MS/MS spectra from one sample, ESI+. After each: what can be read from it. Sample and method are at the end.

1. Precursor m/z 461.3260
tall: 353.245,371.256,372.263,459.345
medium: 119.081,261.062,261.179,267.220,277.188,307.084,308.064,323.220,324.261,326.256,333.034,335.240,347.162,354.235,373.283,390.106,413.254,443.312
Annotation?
Losses from the precursor: H2O to 443.312. Best ion formula, uncertain: C28H45O5+. Another ion of the same compound would help confirm this. Much of the strong signal is not assigned to this ion. Elutes at 1312 s.

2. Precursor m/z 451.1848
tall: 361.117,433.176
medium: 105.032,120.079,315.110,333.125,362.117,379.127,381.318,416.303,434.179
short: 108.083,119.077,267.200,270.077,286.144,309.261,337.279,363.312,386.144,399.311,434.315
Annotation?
Candidate ion formulas, none certain: C25H27N2O6+, score 0.34. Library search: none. Elutes at 1240 s.

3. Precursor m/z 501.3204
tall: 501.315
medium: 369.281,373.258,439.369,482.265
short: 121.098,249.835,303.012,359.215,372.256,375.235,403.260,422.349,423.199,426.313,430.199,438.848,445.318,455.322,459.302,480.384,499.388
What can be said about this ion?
Ion formula C28H46NaO6+; adduct and structure open. Another ion of the same compound would help confirm this. Elutes at 1292 s.

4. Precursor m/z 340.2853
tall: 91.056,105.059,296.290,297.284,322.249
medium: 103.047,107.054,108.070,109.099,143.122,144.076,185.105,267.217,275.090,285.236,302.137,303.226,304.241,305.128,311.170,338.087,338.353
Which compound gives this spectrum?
Best ion formula, uncertain: C20H38NO3+. Much of the strong signal is not assigned to this ion. Elutes at 1247 s.

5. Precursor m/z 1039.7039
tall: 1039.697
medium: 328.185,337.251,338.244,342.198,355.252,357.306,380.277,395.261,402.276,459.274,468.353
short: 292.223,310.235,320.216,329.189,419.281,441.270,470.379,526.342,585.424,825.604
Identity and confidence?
[M+NH4]+ of C52H91N7O13; a weak lead is Surfactin, CCCCCCCCCCCC1CC(=O)NC(CCC(=O)O)C(=O)NC(CC(C)C)C(=O)NC(CC(C)C)C(=O)NC(C(C)C)C(=O)NC(CC(=O)O)C(=O)NC(CC(C)C)C(=O)NC(CC(C)C)C(=O)O1 or something close to it. Confidence 0.58. Elutes at 1252 s.

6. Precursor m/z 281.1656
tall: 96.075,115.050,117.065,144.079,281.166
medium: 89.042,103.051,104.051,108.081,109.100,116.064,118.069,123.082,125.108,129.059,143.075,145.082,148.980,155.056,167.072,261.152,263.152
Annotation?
Losses from the precursor: H2O to 263.152. Fragments: 144.079 C10H10N+, 108.081 C7H10N+. Best ion formula, uncertain: C18H21N2O+. Much of the strong signal is not assigned to this ion. Elutes at 1259 s.

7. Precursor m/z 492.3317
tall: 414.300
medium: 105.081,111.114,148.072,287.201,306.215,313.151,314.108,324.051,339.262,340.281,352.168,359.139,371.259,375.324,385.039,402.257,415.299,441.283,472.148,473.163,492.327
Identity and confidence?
Ion C28H46NO6+, likely [M+H]+ of C28H45NO6; structure open. Class: Steroids and steroid derivatives. A better scan would help confirm this. Confidence 0.85. Elutes at 1249 s.

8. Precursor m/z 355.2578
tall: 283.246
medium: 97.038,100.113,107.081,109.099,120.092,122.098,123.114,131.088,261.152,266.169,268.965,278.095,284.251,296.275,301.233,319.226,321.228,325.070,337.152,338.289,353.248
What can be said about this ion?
Small ions: 122.098 C8H12N+, 100.113 C6H14N+. No formula scored well. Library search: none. Elutes at 1240 s.

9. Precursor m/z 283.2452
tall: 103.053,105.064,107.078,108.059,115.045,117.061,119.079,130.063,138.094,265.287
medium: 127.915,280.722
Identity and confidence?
No formula scored well. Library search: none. Elutes at 1237 s.

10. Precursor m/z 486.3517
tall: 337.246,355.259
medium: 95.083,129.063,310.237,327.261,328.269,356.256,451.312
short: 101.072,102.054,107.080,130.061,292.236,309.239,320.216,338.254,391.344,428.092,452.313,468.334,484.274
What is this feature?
Losses from the precursor: H2O + NH3 to 451.312. Candidate ion formulas, none certain: C25H48N3O6+, score 0.08. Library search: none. Elutes at 1238 s.

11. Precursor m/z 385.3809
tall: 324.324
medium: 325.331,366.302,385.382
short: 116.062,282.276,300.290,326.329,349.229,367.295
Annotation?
Ion C23H49N2O2+, likely [M+H]+ of C23H48N2O2; structure open. Confidence 0.70. Elutes at 1309 s.
Candidates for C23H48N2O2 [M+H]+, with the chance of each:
- N,N-dimethyl-3-(octadecanoylamino)propan-1-amine oxide, CCCCCCCCCCCCCCCCCC(=O)NCCC[N+](C)(C)[O-] 0.49
- none of these 0.51

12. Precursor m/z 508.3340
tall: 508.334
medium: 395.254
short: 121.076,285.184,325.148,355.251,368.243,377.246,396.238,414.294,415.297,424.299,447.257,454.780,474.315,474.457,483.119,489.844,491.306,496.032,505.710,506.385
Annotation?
Candidate ion formulas, none certain: C27H46N3O6+, score 0.14. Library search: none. Elutes at 1239 s.

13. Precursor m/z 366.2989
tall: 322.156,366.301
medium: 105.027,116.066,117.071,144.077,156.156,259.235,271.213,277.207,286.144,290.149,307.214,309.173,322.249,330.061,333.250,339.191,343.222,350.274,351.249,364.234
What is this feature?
Best ion formula, uncertain: C22H40NO3+. A better scan would help confirm this. Much of the strong signal is not assigned to this ion. Elutes at 1281 s.

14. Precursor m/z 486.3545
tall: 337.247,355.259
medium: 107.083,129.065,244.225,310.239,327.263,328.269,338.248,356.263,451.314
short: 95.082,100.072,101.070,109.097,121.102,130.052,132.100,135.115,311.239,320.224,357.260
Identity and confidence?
Losses from the precursor: H2O + NH3 to 451.314. Candidate ion formulas, none certain: C25H48N3O6+, score 0.16. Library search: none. Elutes at 1261 s.

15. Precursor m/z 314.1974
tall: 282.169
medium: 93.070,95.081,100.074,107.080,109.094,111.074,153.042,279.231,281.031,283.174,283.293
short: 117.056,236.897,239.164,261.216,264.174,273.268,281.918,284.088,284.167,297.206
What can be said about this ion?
Losses from the precursor: CH4O to 282.169. Small ions: 107.080 C3H11N2O2+. Candidate ion formulas, none certain: C16H28NO5+, score 0.23. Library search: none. Elutes at 1275 s.

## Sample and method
Source: Bacillus
Acquired on: micrOTOF-Q II
Preparation in this study: Cultures in A1 liquid medium extracted with ethyl acetate; reverse phase C18 LC-MS on micrOTOF-Q II, electrospray positive mode.
Method: C18 reverse phase, ESI positive, micrOTOF-Q II
Setting: marine, Antarctica
Extract: ethyl acetate
Medium: A1 liquid medium
Material: bacterial culture extract
Insecticidal activity class: C
Project: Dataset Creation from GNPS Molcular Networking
